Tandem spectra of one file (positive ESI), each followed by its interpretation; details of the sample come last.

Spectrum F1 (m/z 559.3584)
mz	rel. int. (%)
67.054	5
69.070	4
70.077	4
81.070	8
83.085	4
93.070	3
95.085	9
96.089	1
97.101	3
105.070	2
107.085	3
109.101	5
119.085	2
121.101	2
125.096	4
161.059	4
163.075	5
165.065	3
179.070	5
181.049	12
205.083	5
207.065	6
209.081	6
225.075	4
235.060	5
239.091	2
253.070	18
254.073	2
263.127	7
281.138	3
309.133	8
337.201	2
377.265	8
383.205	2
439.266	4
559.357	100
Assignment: Best ion formula, uncertain: C31H52NaO7+. This ion alone may not settle the call. RT = 8.7 min.
Peaks:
559.357 precursor
383.205 C20H31O7+
377.265 C21H38NaO4+
337.201 C19H29O5+
309.133 C16H21O6+
281.138 C15H21O5+
263.127 C15H19O4+
253.070 C12H13O6+
239.091 C12H15O5+
235.060 C12H11O5+
225.075 C11H13O5+
209.081 C11H13O4+
207.065 C11H11O4+
205.083 C10H14NaO3+
181.049 C9H9O4+
179.070 C10H11O3+
163.075 C10H11O2+
161.059 C10H9O2+
125.096 C8H13O+
121.101 C9H13+
119.085 C9H11+
109.101 C8H13+
107.085 C8H11+
105.070 C8H9+
97.101 C7H13+
95.085 C7H11+
93.070 C7H9+
83.085 C6H11+
81.070 C6H9+
69.070 C5H9+
67.054 C5H7+

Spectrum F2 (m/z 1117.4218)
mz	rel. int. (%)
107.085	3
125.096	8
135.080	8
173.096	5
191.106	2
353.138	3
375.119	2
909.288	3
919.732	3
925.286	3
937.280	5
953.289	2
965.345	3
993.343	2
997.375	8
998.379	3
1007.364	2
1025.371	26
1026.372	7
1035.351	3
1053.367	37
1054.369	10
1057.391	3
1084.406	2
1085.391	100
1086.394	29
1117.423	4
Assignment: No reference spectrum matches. No formula scored well. Low-mass fragments fit 135.080 C9H11O+, 125.096 C8H13O+. RT = 9.0 min

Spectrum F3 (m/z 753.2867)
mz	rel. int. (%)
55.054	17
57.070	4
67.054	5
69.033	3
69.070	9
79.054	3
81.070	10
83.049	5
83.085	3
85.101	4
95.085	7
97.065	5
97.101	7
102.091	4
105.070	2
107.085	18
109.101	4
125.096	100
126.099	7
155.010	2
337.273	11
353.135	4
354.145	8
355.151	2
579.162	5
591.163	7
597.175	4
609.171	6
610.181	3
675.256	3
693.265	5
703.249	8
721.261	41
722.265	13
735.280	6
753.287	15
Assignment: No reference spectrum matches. Ranked ion formulas (unconfirmed): C41H46NaO12+ (score 0.13, explains 87%). Mass differences fit CH4O to 721.261. Low-mass fragments fit 125.096 C8H13O+, 107.085 C8H11+, 97.101 C7H13+, 97.065 C6H9O+, 95.085 C7H11+, 81.070 C6H9+, 69.070 C5H9+, 67.054 C5H7+, 55.054 C4H7+. RT = 8.8 min

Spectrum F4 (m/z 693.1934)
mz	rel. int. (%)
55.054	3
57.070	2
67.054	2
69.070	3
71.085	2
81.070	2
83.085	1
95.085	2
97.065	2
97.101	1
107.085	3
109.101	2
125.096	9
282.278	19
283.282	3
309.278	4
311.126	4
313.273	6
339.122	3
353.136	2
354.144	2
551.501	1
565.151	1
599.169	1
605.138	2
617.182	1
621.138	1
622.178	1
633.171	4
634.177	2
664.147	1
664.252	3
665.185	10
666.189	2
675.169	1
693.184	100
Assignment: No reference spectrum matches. No formula scored well. Mass differences fit C2H4O2 to 633.171. Low-mass fragments fit 125.096 C8H13O+, 109.101 C8H13+, 107.085 C8H11+, 97.101 C7H13+, 97.065 C6H9O+, 95.085 C7H11+, 83.085 C6H11+, 81.070 C6H9+, 71.085 C5H11+, 69.070 C5H9+, 67.054 C5H7+, 57.070 C4H9+, 55.054 C4H7+. RT = 8.5 min

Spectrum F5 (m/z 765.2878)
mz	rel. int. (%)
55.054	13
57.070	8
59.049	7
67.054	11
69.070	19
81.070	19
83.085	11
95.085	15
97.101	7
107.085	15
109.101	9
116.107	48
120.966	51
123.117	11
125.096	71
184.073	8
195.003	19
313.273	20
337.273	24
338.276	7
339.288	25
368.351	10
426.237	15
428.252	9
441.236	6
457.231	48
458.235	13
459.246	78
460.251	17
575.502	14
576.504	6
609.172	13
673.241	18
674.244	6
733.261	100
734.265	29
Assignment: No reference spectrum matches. No formula scored well. Mass differences fit CH4O to 733.261. Low-mass fragments fit 125.096 C8H13O+, 123.117 C9H15+, 116.107 C6H14NO+, 109.101 C8H13+, 107.085 C8H11+, 97.101 C7H13+, 95.085 C7H11+, 83.085 C6H11+, 81.070 C6H9+, 69.070 C5H9+, 67.054 C5H7+, 59.049 C3H7O+, 57.070 C4H9+, 55.054 C4H7+. RT = 8.9 min

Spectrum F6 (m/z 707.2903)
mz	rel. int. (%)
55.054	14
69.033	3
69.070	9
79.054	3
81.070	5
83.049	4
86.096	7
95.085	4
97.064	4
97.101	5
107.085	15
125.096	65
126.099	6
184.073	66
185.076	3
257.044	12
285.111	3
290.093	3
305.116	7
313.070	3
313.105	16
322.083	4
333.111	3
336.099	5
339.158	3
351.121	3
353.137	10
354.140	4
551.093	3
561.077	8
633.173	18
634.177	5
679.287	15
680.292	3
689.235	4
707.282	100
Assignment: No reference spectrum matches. No formula scored well. Low-mass fragments fit 125.096 C8H13O+, 107.085 C8H11+, 97.101 C7H13+, 97.064 C6H9O+, 95.085 C7H11+, 86.096 C5H12N+, 83.049 C5H7O+, 81.070 C6H9+, 69.070 C5H9+, 55.054 C4H7+. RT = 8.7 min

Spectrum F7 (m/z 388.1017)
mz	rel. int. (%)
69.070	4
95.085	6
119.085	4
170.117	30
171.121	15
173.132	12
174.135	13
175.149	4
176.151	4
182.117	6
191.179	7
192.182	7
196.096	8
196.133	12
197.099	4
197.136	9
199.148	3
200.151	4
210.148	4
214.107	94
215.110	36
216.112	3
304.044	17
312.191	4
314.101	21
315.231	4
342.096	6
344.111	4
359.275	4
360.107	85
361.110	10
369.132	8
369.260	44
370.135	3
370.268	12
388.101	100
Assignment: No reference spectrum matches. No formula scored well. Mass differences fit CO to 360.107, C2H2O3 to 314.101. Low-mass fragments fit 173.132 C13H17+, 170.117 C9H16NO2+, 95.085 C7H11+. RT = 8.5 min

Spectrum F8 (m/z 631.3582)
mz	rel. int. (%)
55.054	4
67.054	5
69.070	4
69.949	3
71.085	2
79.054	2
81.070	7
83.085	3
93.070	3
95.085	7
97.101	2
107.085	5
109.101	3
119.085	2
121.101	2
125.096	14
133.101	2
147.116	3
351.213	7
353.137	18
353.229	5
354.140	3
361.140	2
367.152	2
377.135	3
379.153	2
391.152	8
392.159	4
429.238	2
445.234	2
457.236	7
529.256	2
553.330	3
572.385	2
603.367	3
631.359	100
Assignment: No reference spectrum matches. No formula scored well. Low-mass fragments fit 147.116 C11H15+, 133.101 C10H13+, 125.096 C8H13O+, 121.101 C9H13+, 119.085 C9H11+, 109.101 C8H13+, 107.085 C8H11+, 97.101 C7H13+, 95.085 C7H11+, 93.070 C7H9+, 83.085 C6H11+, 81.070 C6H9+, 79.054 C6H7+, 71.085 C5H11+, 69.070 C5H9+, 67.054 C5H7+, 55.054 C4H7+. RT = 8.7 min

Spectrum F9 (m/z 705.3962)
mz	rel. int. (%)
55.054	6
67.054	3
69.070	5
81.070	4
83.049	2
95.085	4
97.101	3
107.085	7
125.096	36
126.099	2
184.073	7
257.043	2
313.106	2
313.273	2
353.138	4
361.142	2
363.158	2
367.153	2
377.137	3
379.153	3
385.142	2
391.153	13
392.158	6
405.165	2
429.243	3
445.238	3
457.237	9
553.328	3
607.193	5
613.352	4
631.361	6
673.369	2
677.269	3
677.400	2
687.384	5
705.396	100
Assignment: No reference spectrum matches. Ranked ion formulas (unconfirmed): C34H61N2O11S+ (score 0.38, explains 92%). Low-mass fragments fit 125.096 C8H13O+, 107.085 C8H11+, 97.101 C7H13+, 95.085 C7H11+, 81.070 C6H9+, 69.070 C5H9+, 67.054 C5H7+, 55.054 C4H7+. RT = 9.0 min

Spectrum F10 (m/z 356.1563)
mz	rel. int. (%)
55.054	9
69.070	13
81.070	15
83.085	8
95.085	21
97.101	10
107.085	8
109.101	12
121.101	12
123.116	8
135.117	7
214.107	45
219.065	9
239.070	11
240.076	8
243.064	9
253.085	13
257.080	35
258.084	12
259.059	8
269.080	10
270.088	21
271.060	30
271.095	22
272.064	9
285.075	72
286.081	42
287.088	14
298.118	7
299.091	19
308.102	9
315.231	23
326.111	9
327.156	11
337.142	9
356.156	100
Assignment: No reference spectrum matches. No formula scored well. Low-mass fragments fit 135.117 C10H15+, 123.116 C9H15+, 121.101 C9H13+, 109.101 C8H13+, 107.085 C8H11+, 97.101 C7H13+, 95.085 C7H11+, 83.085 C6H11+, 81.070 C6H9+, 69.070 C5H9+, 55.054 C4H7+. RT = 8.5 min

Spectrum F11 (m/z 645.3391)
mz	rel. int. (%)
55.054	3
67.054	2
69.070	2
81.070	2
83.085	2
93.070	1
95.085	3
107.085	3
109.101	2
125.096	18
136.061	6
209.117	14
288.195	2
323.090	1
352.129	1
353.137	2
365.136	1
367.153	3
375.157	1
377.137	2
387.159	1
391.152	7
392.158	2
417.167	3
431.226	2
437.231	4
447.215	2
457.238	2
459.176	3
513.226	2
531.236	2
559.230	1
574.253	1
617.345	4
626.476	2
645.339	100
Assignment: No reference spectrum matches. No formula scored well. Mass differences fit CO to 617.345. Low-mass fragments fit 136.061 C5H6N5+, 125.096 C8H13O+, 109.101 C8H13+, 107.085 C8H11+, 95.085 C7H11+, 93.070 C7H9+, 83.085 C6H11+, 81.070 C6H9+, 69.070 C5H9+, 67.054 C5H7+, 55.054 C4H7+. Possible markers: 136.061 (protonated adenine). RT = 8.6 min

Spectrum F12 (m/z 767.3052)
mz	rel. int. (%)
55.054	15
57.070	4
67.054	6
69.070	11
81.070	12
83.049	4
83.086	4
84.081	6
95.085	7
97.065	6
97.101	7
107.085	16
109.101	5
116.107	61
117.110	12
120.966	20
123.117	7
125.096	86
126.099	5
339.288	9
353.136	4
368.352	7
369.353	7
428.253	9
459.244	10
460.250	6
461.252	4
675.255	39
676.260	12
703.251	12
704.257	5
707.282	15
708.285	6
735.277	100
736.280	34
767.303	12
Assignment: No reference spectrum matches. No formula scored well. Mass differences fit CH4O to 735.277. Low-mass fragments fit 125.096 C8H13O+, 123.117 C9H15+, 116.107 C6H14NO+, 109.101 C8H13+, 107.085 C8H11+, 97.101 C7H13+, 97.065 C6H9O+, 95.085 C7H11+, 84.081 C5H10N+, 81.070 C6H9+, 69.070 C5H9+, 67.054 C5H7+, 55.054 C4H7+. RT = 8.7 min

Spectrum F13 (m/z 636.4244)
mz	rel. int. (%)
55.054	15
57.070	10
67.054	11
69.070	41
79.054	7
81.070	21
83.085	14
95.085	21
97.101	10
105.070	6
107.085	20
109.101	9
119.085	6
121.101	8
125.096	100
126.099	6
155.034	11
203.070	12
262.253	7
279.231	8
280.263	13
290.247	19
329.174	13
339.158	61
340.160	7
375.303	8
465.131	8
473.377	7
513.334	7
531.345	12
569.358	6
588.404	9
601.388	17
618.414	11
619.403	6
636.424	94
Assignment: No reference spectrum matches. Ranked ion formulas (unconfirmed): C39H58NO6+ (score 0.88, explains 100%). Under C39H58NO6+: fragment formulas: 618.414 C39H56NO5+, 601.388 C39H53O5+, 588.404 C38H54NO4+, 531.345 C35H47O4+, 473.377 C34H49O+, 375.303 C28H39+, 339.158 C21H23O4+, 329.174 C20H25O4+, 290.247 C19H32NO+, 280.263 C18H34NO+, 279.231 C18H31O2+, 262.253 C18H32N+, 203.070 C12H11O3+, 155.034 C7H7O4+, 125.096 C8H13O+, 121.101 C9H13+, 119.085 C9H11+, 109.101 C8H13+, 107.085 C8H11+, 105.070 C8H9+, 97.101 C7H13+, 95.085 C7H11+, 83.085 C6H11+, 81.070 C6H9+, 79.054 C6H7+, 69.070 C5H9+, 67.054 C5H7+, 57.070 C4H9+, 55.054 C4H7+. Mass differences fit H2O to 618.414, H2O + NH3 to 601.388. RT = 9.1 min

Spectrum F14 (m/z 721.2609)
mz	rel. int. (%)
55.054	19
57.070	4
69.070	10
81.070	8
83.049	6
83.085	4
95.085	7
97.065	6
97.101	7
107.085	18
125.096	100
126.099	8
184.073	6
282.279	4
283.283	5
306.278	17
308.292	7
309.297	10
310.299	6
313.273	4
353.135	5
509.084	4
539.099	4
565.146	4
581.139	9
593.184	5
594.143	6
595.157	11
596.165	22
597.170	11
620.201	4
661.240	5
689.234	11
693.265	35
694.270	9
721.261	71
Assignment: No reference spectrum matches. Ranked ion formulas (unconfirmed): C37H41N2O13+ (score 0.19, explains 81%). Mass differences fit CO to 693.265, CH4O to 689.234. Low-mass fragments fit 125.096 C8H13O+, 107.085 C8H11+, 97.101 C7H13+, 97.065 C6H9O+, 95.085 C7H11+, 83.049 C5H7O+, 81.070 C6H9+, 69.070 C5H9+, 55.054 C4H7+. RT = 8.7 min

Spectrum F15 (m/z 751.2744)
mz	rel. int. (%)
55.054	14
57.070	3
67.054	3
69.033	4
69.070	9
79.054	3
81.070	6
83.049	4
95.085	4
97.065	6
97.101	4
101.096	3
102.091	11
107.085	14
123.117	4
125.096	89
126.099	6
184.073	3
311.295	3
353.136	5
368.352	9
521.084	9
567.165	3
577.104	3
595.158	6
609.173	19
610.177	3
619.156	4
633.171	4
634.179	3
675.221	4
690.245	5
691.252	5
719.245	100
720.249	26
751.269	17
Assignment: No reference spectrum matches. No formula scored well. Low-mass fragments fit 125.096 C8H13O+, 107.085 C8H11+, 102.091 C5H12NO+, 97.065 C6H9O+, 81.070 C6H9+, 69.070 C5H9+, 55.054 C4H7+. RT = 8.5 min

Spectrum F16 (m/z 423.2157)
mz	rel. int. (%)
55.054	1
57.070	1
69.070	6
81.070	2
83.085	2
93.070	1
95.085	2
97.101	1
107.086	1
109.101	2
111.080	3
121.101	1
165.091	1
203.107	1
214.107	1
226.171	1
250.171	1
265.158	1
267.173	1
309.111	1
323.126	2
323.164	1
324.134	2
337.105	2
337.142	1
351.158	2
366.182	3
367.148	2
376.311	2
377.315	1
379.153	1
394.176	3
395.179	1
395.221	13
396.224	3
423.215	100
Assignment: Best ion formula, uncertain: C26H31O5+. RT = 8.8 min.
Peaks:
423.215 precursor
395.221 C25H31O4+ loss of CO
394.176 C24H26O5+•
379.153 C23H23O5+ loss of C3H8
366.182 C23H26O4+•
351.158 C22H23O4+ loss of C4H8O
337.142 C21H21O4+ loss of C5H10O
337.105 C20H17O5+ loss of C6H14
324.134 C20H20O4+•
323.164 C21H23O3+
323.126 C20H19O4+
309.111 C19H17O4+
267.173 C19H23O+
265.158 C19H21O+
203.107 C13H15O2+
165.091 C10H13O2+
121.101 C9H13+
111.080 C7H11O+
109.101 C8H13+
107.086 C8H11+
97.101 C7H13+
95.085 C7H11+
93.070 C7H9+
83.085 C6H11+
81.070 C6H9+
69.070 C5H9+
57.070 C4H9+
55.054 C4H7+

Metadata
Source: Alternaria
Acquired on: Q Exactive
Material: fungal culture extract
Method: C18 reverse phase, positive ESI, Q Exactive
Time: 3 weeks
Extract: ethyl acetate
Dataset: Chemical and Genetic Fungal Diversity
